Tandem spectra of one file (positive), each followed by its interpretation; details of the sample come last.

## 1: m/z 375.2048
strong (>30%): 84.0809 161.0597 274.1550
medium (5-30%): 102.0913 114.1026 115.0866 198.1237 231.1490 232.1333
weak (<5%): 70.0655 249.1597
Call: Low-mass fragments fit 115.0866 C5H11N2O+, 114.1026 C5H12N3+, 102.0913 C5H12NO+, 84.0809 C5H10N+. Commonly read as 84.0809 (lysine or pipecolate immonium), though other structures fit. RT = 3.2 min

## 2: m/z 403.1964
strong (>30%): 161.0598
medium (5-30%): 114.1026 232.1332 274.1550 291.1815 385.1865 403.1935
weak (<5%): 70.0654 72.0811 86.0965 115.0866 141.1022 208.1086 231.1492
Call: Mass differences fit H2O to 385.1865. Low-mass fragments fit 114.1026 C5H12N3+. RT = 3.3 min

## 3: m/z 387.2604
strong (>30%): 70.0655 [C4H8N+] 86.0965 [C5H12N+] 161.0598 [C10H9O2+]
medium (5-30%): 84.0444 [C4H6NO+] 112.0870 [C5H10N3+] 131.1180 [C6H15N2O+] 146.1177 [C7H16NO2+] 192.1130 [C10H14N3O+] 196.1445 [C10H18N3O+] 197.1288 [C10H17N2O2+] 210.1238 [C10H16N3O2+] 214.1545 [C10H20N3O2+] 224.1396 [C11H18N3O2+] 225.1238 [C11H17N2O3+] 242.1499 [C11H20N3O3+] 256.1658 [C12H22N3O3+] 289.1653 [C15H21N4O2+] 369.1817
weak (<5%): 72.0811 83.0604 [C4H7N2+] 133.0646 [C9H9O+] 208.0969 [C11H14NO3+] 227.1500 [C10H19N4O2+] 232.1333 369.2466
Call: Ion formula probably C18H35N4O5+. RT = 3.3 min

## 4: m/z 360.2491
strong (>30%): 86.0965 [C5H12N+] 161.0598 [C10H9O2+] 162.0631 187.1440 [C9H19N2O2+]
medium (5-30%): 72.0811 [C4H10N+] 128.0818 [C5H10N3O+] 129.0856 142.1226 [C8H16NO+] 146.1175 [C7H16NO2+] 182.1287 [C9H16N3O+] 183.1324 199.1552 200.1588 215.1391 [C10H19N2O3+] 226.1376 232.1332 [C14H18NO2+] 233.1366 247.1652 [C11H23N2O4+]
weak (<5%): 70.0654 74.0603 [C3H8NO+] 101.0709 133.0645 [C9H9O+] 134.0682 225.1345 342.1998
Call: Ion C17H34N3O5+, likely [M+H]+ of C17H33N3O5; structure open. Likely class: Polypeptides. This scan alone may not settle the call. RT = 3.3 min

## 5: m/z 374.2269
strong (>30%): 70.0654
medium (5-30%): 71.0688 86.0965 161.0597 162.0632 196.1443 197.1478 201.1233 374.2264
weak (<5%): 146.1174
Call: Ion formula probably C20H29N4O3+. The selected precursor is its M+1 isotope peak. RT = 3.3 min

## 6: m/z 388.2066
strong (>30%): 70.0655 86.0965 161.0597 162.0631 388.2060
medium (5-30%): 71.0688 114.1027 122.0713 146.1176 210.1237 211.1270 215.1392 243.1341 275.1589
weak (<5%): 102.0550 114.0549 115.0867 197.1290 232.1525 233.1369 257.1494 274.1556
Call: Low-mass fragments fit 146.1176 C7H16NO2+, 122.0713 C6H8N3+, 114.1027 C5H12N3+, 86.0965 C5H12N+, 70.0655 C4H8N+. Commonly read as 86.0965 (leucine or isoleucine immonium), 70.0655 (proline immonium), though other structures fit. RT = 3.4 min

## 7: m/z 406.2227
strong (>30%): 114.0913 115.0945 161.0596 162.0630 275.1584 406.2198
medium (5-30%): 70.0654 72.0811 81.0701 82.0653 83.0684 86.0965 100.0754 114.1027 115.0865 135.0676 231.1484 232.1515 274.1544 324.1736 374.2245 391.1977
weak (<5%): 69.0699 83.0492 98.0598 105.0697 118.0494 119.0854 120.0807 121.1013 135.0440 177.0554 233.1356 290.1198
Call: Low-mass fragments fit 115.0865 C5H11N2O+, 114.1027 C5H12N3+, 114.0913 C6H12NO+, 100.0754 C5H10NO+, 86.0965 C5H12N+, 82.0653 C5H8N+, 81.0701 C6H9+, 72.0811 C4H10N+, 70.0654 C4H8N+. Commonly read as 70.0654 (proline immonium), though other structures fit. RT = 3.5 min

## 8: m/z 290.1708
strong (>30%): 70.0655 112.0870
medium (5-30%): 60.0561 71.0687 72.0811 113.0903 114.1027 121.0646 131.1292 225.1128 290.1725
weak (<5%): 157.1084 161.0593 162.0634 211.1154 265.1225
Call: Low-mass fragments fit 131.1292 C5H15N4+, 121.0646 C8H9O+, 114.1027 C5H12N3+, 112.0870 C5H10N3+, 72.0811 C4H10N+, 70.0655 C4H8N+. Commonly read as 70.0655 (proline immonium), though other structures fit. Ranked ion formulas (unconfirmed): C12H24N3O5+ 0.25. RT = 3.5 min

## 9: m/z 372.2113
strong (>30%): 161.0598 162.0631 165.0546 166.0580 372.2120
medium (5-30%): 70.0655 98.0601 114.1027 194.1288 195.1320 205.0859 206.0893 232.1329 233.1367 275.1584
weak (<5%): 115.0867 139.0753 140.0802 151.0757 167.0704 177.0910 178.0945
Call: Ion C20H27N4O3+, likely [M+H]+ of C20H26N4O3; structure open. The selected precursor is its M+1 isotope peak. RT = 3.6 min

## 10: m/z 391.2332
strong (>30%): 70.0654 [C4H8N+] 100.0869 [C4H10N3+] 101.0948 161.0597 [C10H9O2+] 391.2361 [C20H31N4O4+ (precursor)]
medium (5-30%): 73.0637 74.0715 86.0714 [C3H8N3+] 114.1026 [C5H12N3+] 126.1026 [C6H12N3+] 127.1103 133.0846 162.0628 304.1887 336.1791
weak (<5%): 87.0793 159.1005 231.1260 232.1320 249.1601 261.1840 274.1549 [C15H20N3O2+]
Call: Ion formula probably C20H31N4O4+. Another ion of the same compound would help confirm this. RT = 3.7 min

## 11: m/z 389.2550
strong (>30%): 70.0654 [C4H8N+] 161.0597 [C10H9O2+]
medium (5-30%): 71.0688 114.1026 [C5H12N3+] 115.0866 [C5H11N2O+] 191.0702 [C11H11O3+] 194.1290 [C10H16N3O+] 212.1403 232.1334 [C14H18NO2+] 274.1549 [C15H20N3O2+] 291.1812 [C15H23N4O2+] 317.1606 [C16H21N4O3+]
weak (<5%): 98.0600 116.0705 231.1498 [C14H19N2O+] 304.1656
Call: Ion formula probably C21H33N4O3+. This scan alone may not settle the call. RT = 3.7 min.
Candidates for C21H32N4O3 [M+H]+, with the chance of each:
  0.27 COc1ccc(C=CC(=O)NCCCCNC(=N)NCC=C(C)C)cc1OC
  0.11 COc1ccc(C=CC(=O)NCCCCN=CNNCC=C(C)C)cc1OC
  0.62 other

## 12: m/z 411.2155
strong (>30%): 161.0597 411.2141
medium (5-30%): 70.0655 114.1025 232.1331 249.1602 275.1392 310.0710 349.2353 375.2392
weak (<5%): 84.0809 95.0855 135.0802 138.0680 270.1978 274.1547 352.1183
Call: Mass differences fit HCl to 375.2392. Low-mass fragments fit 114.1025 C5H12N3+, 70.0655 C4H8N+. Ranked ion formulas (unconfirmed): C20H32ClN4O3+ 0.10. RT = 3.7 min

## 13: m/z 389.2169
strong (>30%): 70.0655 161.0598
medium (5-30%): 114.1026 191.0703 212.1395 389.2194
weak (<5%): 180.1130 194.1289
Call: Low-mass fragments fit 114.1026 C5H12N3+, 70.0655 C4H8N+. Commonly read as 70.0655 (proline immonium), though other structures fit. RT = 3.8 min

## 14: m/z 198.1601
strong (>30%): 70.0655 [C4H8N+] 130.0975 [C5H12N3O+] 198.1601 [C10H20N3O+ (precursor)]
medium (5-30%): 60.0561 69.0702 [C5H9+] 71.0495 [C4H7O+] 88.0757 [C4H10NO+]
Call: Ion C10H20N3O+, likely [M+H]+ of C10H19N3O; structure open. RT = 3.8 min

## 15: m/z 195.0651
strong (>30%): 195.0651 [C10H11O4+ (precursor)]
medium (5-30%): 69.0702 79.0544 [C6H7+] 81.0337 [C5H5O+] 81.0701 [C6H9+] 93.0699 [C7H9+] 95.0492 [C6H7O+] 95.0855 [C7H11+] 107.0855 [C8H11+] 109.0648 [C7H9O+] 121.1011 124.0519 [C7H8O2+•] 135.0804 135.1167 139.0753 [C8H11O2+] 149.0960 152.0468 [C8H8O3+•] 153.0911 177.0910 177.1274 185.0808 191.0702
weak (<5%): 67.0546 [C5H7+] 83.0492 [C5H7O+] 91.0544 [C7H7+] 96.0570 97.0647 [C6H9O+] 107.0491 [C7H7O+] 111.0806 [C7H11O+] 121.0650 [C8H9O+] 122.0364 [C7H6O2+•] 131.0854 133.1011 149.1325 156.0418 [C7H8O4+•] 159.1169
Call: Likely 3,4,5-Trimethoxybenzoic acid, COc1cc(C(=O)O)cc(OC)c1OC or a close isomer (C10H12O5, [M+H-H2O]+). RT = 3.8 min.
Candidates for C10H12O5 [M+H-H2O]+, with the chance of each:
  0.23 3,4,5-Trimethoxybenzoic acid, COc1cc(C(=O)O)cc(OC)c1OC
  0.77 other

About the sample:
Source given for the study: environmental samples
Mass spectrometer: Q Exactive
Sample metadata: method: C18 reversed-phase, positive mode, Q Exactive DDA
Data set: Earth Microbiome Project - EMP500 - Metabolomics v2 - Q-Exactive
